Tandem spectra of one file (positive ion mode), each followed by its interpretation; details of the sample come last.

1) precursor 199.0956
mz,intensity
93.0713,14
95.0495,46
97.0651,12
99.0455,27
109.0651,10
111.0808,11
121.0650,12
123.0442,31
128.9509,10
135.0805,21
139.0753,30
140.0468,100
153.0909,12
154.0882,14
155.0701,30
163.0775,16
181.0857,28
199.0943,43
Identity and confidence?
Mass differences fit H2O to 181.0857, CH2O2 to 153.0909, C2H4O2 to 139.0753, CH2O2 + H2O to 135.0805. Likely formula C10H14O4 ([M+H]+, ion C10H15O4+). A better scan would help confirm this. Estimated probability 0.78. Observed at 0.7 min.

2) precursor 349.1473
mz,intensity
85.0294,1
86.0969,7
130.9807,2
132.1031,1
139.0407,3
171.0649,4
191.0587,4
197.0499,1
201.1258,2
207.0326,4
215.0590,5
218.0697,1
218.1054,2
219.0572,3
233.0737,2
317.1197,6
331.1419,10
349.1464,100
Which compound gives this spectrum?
By mass alone: 86.0969 C5H12N+. Formula: undetermined. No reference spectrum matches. Observed at 0.7 min.

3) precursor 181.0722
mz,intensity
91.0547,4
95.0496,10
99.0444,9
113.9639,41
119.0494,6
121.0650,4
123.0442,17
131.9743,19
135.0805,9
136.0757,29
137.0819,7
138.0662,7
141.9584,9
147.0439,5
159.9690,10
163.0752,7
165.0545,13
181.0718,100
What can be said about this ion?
Mass differences fit HNCO to 138.0662. Main product ions: 138.0662 C6H8N3O+, 99.0444 C5H7O2+. Ion formula probably C7H9N4O2+. Observed at 0.7 min.

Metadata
Species: Homo sapiens
MS platform: Q Exactive
Preparation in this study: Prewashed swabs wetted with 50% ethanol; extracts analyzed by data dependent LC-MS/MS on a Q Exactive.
Extract: 50% ethanol swab
Material: skin and surface swab
Study: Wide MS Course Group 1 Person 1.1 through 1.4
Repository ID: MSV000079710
